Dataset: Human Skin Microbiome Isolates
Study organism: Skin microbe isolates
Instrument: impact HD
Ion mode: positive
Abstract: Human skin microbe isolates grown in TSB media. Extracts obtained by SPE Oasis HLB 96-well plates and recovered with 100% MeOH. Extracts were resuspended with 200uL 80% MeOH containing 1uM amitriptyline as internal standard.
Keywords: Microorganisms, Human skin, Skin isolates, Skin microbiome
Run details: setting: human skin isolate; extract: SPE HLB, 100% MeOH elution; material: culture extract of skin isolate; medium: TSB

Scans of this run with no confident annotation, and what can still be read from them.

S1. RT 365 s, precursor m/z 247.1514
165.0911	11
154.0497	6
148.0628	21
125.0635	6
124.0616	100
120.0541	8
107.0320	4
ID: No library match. Formula: undetermined.

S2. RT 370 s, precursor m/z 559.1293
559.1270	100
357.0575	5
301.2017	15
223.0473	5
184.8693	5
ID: Tentative composition C26H25ClN6NaO3S+. This scan alone may not settle the call.

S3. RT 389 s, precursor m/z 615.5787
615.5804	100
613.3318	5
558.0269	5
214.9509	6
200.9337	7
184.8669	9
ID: Likely inorganic or metal-containing ion.

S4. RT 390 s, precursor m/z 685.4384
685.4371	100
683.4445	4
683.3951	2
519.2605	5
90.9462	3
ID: Tentative composition C42H63NaO4P+. This scan alone may not settle the call.

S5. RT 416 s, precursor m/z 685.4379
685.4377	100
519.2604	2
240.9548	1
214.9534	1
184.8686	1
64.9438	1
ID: Tentative composition C42H63NaO4P+. This ion alone may not settle the call.

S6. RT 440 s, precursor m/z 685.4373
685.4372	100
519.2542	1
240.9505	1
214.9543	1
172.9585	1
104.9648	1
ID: Ion formula C42H63NaO4P+; adduct and structure open. This ion alone may not settle the call.

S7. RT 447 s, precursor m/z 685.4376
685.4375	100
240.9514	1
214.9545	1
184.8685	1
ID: Ion formula C42H63NaO4P+; adduct and structure open. This ion alone may not settle the call.

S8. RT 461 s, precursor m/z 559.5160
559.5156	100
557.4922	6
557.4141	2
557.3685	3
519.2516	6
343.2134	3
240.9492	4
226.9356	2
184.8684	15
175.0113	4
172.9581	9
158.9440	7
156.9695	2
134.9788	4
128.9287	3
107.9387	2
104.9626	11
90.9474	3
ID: Likely inorganic or metal-containing ion.
